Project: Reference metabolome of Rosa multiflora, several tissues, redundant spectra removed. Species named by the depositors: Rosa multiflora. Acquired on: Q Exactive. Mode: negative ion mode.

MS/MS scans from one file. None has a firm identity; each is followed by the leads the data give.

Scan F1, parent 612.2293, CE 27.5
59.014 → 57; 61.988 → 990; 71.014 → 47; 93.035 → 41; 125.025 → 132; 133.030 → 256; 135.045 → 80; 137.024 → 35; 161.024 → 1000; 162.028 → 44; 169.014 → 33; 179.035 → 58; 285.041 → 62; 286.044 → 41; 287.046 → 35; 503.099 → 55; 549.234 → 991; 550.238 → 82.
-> Tentative formulas, best first: C28H38NO14- (85% of fragment height). If C28H38NO14-: fragment formulas: 285.041 C15H9O6-, 179.035 C9H7O4-, 161.024 C9H5O3-, 135.045 C8H7O2-, 133.030 C8H5O2-, 125.025 C6H5O3-, 93.035 C6H5O-, 71.014 C3H3O2-, 59.014 C2H3O2-. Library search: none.

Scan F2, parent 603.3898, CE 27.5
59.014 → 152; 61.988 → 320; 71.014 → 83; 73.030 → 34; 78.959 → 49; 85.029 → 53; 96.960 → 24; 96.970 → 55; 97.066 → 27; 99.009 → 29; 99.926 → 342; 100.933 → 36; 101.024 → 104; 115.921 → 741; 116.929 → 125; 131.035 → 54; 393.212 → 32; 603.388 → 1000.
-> Tentative composition C35H55O8-.

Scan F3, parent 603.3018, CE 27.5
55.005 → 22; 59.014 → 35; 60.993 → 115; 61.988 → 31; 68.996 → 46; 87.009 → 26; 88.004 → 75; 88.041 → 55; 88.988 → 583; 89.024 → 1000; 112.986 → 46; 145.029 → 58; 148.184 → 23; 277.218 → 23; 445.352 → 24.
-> Fragments with one fitting formula: 89.024 C3H5O3-, 88.041 C3H6NO2-. Often a marker: 89.024 (lactate); isomers are possible. No confident formula. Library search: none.

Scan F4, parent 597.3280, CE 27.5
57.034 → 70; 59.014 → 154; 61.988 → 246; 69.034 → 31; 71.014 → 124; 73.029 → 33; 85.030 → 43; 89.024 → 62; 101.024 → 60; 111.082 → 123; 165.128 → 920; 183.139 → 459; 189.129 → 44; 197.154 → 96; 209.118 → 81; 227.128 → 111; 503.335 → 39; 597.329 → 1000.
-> Fragments with one fitting formula: 165.128 C11H17O-, 111.082 C7H11O-, 101.024 C4H5O3-, 89.024 C3H5O3-, 71.014 C3H3O2-, 59.014 C2H3O2-, 57.034 C3H5O-. No confident formula. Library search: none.

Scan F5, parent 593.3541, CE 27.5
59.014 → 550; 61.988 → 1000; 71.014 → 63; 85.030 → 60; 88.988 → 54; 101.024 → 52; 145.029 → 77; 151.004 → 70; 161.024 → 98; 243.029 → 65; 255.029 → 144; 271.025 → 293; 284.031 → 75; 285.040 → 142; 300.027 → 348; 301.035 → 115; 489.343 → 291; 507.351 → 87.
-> Fragments with one fitting formula: 101.024 C4H5O3-, 85.030 C4H5O2-, 71.014 C3H3O2-, 59.014 C2H3O2-. No confident formula. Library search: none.

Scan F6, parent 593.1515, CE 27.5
59.014 → 27; 145.030 → 21; 161.024 → 34; 163.004 → 27; 185.061 → 28; 187.040 → 35; 213.056 → 23; 227.035 → 56 (C13H7O4-); 229.050 → 117 (C13H9O4-); 255.030 → 51; 257.045 → 57 (C14H9O5-); 284.033 → 45; 285.040 → 1000 (C15H9O6-); 286.043 → 38; 593.147 → 247 (C27H29O15- precursor).
-> [M-H]- of C27H30O15; a weak lead is kaempferol-3-O-rutinoside, CC1OC(OCC2OC(Oc3c(-c4ccc(O)cc4)oc4cc(O)cc(O)c4c3=O)C(O)C(O)C2O)C(O)C(O)C1O or something close to it. Likely class: Flavonoids. (p = 0.63).
Possible structures for C27H30O15 [M-H]- (probability): kaempferol-3-O-rutinoside, CC1OC(OCC2OC(Oc3c(-c4ccc(O)cc4)oc4cc(O)cc(O)c4c3=O)C(O)C(O)C2O)C(O)C(O)C1O 63%; Kaempferol-3-O-glucoside-3''-rhamnoside, CC1OC(OC2C(O)C(CO)OC(Oc3c(-c4ccc(O)cc4)oc4cc(O)cc(O)c4c3=O)C2O)C(O)C(O)C1O 3%; Kaempferol-7-O-neohesperidoside, CC1OC(OC2C(Oc3c(-c4ccc(O)cc4)oc4cc(O)cc(O)c4c3=O)OC(CO)C(O)C2O)C(O)C(O)C1O 3%; none of these 31%

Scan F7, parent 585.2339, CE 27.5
93.035 → 50 (C6H5O-); 121.029 → 55 (C7H5O2-); 122.037 → 158 (C7H6O2-•); 149.024 → 402 (C8H5O3-); 150.032 → 993 (C8H6O3-•); 164.048 → 73; 165.056 → 1000 (C9H9O3-); 180.042 → 63; 195.066 → 641 (C10H11O4-); 328.130 → 88; 329.102 → 79; 341.103 → 86 (C19H17O6-); 344.126 → 76; 359.150 → 198 (C20H23O6-); 371.150 → 162 (C21H23O6-); 507.202 → 105 (C29H31O8- (loss of C2H6O3)); 537.213 → 498 (C30H33O9- (loss of CH4O2)); 538.212 → 52.
-> [M-H]- of C31H38O11; a weak lead is COc1cc(C(O)C(CO)Oc2c(OC)cc(C3Oc4c(OC)cc(CCCO)cc4C3CO)cc2OC)ccc1O or something close to it. (p = 0.51).
Possible structures for C31H38O11 [M-H]- (probability): COc1cc(C(O)C(CO)Oc2c(OC)cc(C3Oc4c(OC)cc(CCCO)cc4C3CO)cc2OC)ccc1O 28%; none of these 72%

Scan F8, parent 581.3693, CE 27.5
59.014 → 81 (C2H3O2-); 61.988 → 972; 71.050 → 23; 80.917 → 21; 88.988 → 45 (C2HO4-); 165.128 → 30; 205.159 → 43 (C14H21O-); 379.300 → 29; 395.293 → 20; 397.312 → 20; 423.326 → 78; 441.337 → 236 (C29H45O3-); 459.348 → 48 (C29H47O4-); 485.327 → 259 (C30H45O5- (loss of C2H8O4)); 521.348 → 1000 (C30H49O7- (loss of C2H4O2)); 522.352 → 69.
-> Tentative composition C32H53O9-. (p = 0.58)

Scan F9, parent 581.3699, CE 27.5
59.014 → 381 (C2H3O2-); 61.988 → 717; 205.159 → 26; 423.328 → 25; 441.341 → 64; 459.347 → 46; 485.326 → 21; 521.348 → 1000 (C30H49O7- (loss of C2H4O2)); 522.352 → 71.
-> Tentative composition C32H53O9-. (p = 0.58)

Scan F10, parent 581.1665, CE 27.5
59.014 → 395 (C2H3O2-); 61.988 → 567; 71.014 → 46 (C3H3O2-); 96.960 → 39; 121.030 → 446 (C7H5O2-); 133.030 → 405 (C8H5O2-); 135.045 → 271 (C8H7O2-); 160.017 → 43; 161.024 → 1000 (C9H5O3-); 162.028 → 37; 175.040 → 42 (C10H7O3-); 177.056 → 39; 179.035 → 181 (C9H7O4-); 221.045 → 62 (C11H9O5-); 323.077 → 594 (C15H15O8-); 459.130 → 122 (C23H23O10-); 521.351 → 126; 581.166 → 346 (C30H29O12- precursor).
-> Tentative composition C30H29O12-. (p = 0.74)

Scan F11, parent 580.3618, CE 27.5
59.014 → 140 (C2H3O2-); 61.988 → 37; 78.959 → 61 (O3P-); 242.080 → 24; 281.248 → 1000 (C18H33O2-); 282.252 → 42; 506.324 → 325 (C25H49NO7P- (loss of C3H6O2)).
-> A weak lead: LPC 18:1, C26H52NO7P, [M+CH3COO]-. (p = 0.58)

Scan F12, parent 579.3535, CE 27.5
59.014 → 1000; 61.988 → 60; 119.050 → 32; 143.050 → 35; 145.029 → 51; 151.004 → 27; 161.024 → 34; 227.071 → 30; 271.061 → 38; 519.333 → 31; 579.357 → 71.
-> Tentative formulas, best first: C32H51O9- (93% of fragment height). The first would be C32H52O9 as [M-H]-. If C32H51O9-: assigned ions: 145.029 C9H5O2-, 59.014 C2H3O2-. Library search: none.

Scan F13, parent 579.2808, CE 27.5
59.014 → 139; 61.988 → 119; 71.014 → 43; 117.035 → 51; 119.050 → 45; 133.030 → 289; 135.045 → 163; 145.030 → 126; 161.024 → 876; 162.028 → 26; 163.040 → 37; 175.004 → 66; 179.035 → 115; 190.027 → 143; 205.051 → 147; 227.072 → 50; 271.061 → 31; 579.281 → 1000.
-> Tentative formulas, best first: C30H43O11- (89% of fragment height). If C30H43O11-: main product ions: 227.072 C14H11O3-, 205.051 C11H9O4-, 179.035 C9H7O4-, 163.040 C9H7O3-, 161.024 C9H5O3-, 145.030 C9H5O2-, 135.045 C8H7O2-, 133.030 C8H5O2-, 119.050 C8H7O-, 117.035 C8H5O-, 71.014 C3H3O2-, 59.014 C2H3O2-. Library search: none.

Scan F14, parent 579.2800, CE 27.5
59.014 → 105 (C2H3O2-); 61.988 → 297; 71.014 → 24; 75.009 → 30; 132.022 → 21; 133.029 → 374 (C8H5O2-); 135.045 → 114 (C8H7O2-); 161.024 → 1000 (C9H5O3-); 179.035 → 65 (C9H7O4-); 519.331 → 20; 579.280 → 667 (C30H43O11- precursor).
-> Tentative composition C30H43O11-. (p = 0.84)

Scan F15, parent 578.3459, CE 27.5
59.014 → 243 (C2H3O2-); 71.014 → 20; 78.959 → 219 (O3P-); 79.957 → 32; 80.965 → 199; 94.981 → 34; 152.996 → 26; 164.986 → 22; 168.043 → 30; 224.069 → 81 (C7H15NO5P-); 225.007 → 22; 242.080 → 27; 279.233 → 1000 (C18H31O2-); 280.236 → 46; 504.309 → 621 (C25H47NO7P- (loss of C3H6O2)); 505.314 → 43.
-> Probably LPC 18:2, C26H50NO7P, as [M+CH3COO]-. (p = 0.87)
